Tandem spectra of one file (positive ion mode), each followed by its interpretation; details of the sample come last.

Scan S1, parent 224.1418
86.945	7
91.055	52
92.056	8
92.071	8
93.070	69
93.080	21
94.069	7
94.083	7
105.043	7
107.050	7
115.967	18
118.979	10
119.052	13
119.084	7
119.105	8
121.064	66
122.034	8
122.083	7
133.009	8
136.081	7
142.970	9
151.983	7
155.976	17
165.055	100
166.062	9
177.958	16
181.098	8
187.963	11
Small ions: 92.071 C3H10NO2+. Ranked ion formulas (unconfirmed): C11H18N3O2+, score 0.26. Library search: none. Retention time: 12.7 min.

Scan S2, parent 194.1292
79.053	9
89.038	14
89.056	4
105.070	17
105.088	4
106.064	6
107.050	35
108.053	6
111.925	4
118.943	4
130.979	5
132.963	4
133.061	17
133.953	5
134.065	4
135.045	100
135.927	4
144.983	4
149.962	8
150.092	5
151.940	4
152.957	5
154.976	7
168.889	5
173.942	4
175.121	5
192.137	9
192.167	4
Ion formula probably C10H16N3O+. This spectrum alone may not be enough to confirm it. Much of the strong signal is not assigned to this ion. Retention time: 12.7 min.

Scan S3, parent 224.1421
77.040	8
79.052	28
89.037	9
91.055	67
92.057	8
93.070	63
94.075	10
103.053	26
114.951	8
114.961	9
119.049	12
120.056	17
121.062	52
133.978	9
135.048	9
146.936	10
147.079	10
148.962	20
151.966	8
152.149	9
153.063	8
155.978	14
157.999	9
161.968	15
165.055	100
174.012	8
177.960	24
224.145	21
Ranked ion formulas (unconfirmed): C11H18N3O2+, score 0.30. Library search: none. Retention time: 12.8 min.

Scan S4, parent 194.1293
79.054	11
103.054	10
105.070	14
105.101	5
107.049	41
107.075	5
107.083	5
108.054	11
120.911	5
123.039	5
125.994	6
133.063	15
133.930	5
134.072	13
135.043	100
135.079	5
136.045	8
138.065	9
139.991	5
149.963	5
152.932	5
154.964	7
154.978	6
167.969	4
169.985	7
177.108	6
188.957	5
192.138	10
Ion formula probably C10H16N3O+. This spectrum alone may not be enough to confirm it. Retention time: 12.8 min.

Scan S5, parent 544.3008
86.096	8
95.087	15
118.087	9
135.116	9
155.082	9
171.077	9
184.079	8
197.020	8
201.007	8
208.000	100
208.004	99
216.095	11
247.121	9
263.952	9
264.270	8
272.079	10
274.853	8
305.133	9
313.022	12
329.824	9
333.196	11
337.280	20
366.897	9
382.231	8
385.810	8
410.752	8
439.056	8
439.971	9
Small ions: 118.087 C5H12NO2+, 95.087 C7H11+, 86.096 C5H12N+. No confident formula. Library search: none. Retention time: 13.7 min.

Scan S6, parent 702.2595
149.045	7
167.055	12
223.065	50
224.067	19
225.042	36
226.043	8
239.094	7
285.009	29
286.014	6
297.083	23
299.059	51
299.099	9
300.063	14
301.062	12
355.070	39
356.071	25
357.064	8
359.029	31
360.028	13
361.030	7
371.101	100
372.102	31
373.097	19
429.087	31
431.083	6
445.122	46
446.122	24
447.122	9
Likely siloxane background ion. Retention time: 15.5 min.

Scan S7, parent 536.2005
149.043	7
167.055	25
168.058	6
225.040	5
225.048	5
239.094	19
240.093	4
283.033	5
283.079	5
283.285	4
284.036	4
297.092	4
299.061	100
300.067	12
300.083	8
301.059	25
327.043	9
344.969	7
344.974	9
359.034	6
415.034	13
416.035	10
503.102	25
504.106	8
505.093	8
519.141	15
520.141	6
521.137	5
Likely siloxane background ion. Retention time: 16.0 min.

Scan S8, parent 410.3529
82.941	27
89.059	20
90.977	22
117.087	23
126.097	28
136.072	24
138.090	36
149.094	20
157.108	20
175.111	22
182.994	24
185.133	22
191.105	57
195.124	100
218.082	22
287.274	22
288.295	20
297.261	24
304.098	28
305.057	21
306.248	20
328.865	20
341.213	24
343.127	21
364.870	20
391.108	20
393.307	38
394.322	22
Small ions: 89.059 C4H9O2+. Often a marker: 89.059 (polyethylene glycol unit); isomers are possible. No confident formula. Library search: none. Retention time: 16.2 min.

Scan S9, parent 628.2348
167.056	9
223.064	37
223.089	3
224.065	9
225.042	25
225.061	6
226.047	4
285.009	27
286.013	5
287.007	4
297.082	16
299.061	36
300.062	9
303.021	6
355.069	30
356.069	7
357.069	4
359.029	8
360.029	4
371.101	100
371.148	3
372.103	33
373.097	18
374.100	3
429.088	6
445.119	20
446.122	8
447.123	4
Likely siloxane background ion. Retention time: 16.3 min.

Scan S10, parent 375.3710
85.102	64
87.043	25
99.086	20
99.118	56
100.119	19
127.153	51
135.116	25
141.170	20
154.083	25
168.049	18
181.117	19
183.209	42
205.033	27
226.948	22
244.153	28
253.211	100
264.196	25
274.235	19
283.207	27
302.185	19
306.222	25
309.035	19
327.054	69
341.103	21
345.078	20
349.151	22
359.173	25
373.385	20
Small ions: 99.118 C7H15+, 87.043 C4H7O2+, 85.102 C6H13+. No confident formula. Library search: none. Retention time: 16.7 min.

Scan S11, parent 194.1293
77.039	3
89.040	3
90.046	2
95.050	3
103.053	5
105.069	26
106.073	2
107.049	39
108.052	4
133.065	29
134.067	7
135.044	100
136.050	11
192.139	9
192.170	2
Ion formula probably C10H16N3O+. This scan alone may not settle the call. Retention time: 16.9 min.

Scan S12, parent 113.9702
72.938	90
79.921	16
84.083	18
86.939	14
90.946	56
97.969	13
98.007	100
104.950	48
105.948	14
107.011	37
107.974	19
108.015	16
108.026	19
Likely inorganic or metal-containing ion. Retention time: 17.0 min.

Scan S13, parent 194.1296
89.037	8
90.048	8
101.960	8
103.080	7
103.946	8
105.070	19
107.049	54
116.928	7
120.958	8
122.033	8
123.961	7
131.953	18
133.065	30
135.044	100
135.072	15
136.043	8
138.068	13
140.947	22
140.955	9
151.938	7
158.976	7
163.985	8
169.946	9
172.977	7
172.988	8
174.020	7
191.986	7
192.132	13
Ion formula probably C10H16N3O+. This spectrum alone may not be enough to confirm it. Retention time: 17.1 min.

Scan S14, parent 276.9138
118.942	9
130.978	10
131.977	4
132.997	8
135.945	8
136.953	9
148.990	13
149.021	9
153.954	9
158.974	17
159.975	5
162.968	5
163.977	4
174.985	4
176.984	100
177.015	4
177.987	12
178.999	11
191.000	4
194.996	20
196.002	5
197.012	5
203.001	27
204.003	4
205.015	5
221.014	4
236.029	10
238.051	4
Probably not a sample metabolite as such: iron adduct ion, FeC6H5O7S+. This scan alone may not settle the call. Retention time: 17.2 min.

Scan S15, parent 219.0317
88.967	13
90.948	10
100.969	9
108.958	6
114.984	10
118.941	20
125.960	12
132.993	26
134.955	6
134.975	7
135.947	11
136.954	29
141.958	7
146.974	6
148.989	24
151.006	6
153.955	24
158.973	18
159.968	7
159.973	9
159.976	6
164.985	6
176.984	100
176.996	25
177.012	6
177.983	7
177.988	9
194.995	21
Likely inorganic or metal-containing ion. Retention time: 17.5 min.

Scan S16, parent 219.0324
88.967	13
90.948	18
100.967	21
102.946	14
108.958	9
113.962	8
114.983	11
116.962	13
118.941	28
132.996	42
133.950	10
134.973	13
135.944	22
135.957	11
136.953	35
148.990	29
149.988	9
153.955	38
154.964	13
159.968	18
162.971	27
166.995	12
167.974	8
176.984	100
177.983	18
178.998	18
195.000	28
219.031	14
Likely inorganic or metal-containing ion. Retention time: 17.7 min.

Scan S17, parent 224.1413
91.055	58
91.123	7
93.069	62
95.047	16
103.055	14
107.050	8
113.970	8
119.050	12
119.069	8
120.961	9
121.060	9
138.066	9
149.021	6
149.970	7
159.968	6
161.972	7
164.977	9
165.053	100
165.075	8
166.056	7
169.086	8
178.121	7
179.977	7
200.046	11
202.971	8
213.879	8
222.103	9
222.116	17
Ranked ion formulas (unconfirmed): C11H18N3O2+, score 0.29. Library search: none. Retention time: 17.8 min.

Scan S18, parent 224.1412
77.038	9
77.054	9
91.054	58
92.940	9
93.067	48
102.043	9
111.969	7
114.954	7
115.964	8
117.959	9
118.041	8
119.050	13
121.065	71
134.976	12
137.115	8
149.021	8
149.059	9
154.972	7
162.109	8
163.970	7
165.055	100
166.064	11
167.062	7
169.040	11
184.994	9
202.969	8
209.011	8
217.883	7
Ranked ion formulas (unconfirmed): C11H18N3O2+, score 0.32. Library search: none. Retention time: 17.8 min.

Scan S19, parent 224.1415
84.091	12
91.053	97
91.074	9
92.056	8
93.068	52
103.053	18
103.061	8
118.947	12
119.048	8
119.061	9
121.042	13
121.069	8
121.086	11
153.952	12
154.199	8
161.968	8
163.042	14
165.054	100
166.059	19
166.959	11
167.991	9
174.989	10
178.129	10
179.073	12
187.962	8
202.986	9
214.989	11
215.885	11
Small ions: 91.074 C4H11O2+. No confident formula. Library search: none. Retention time: 17.9 min.
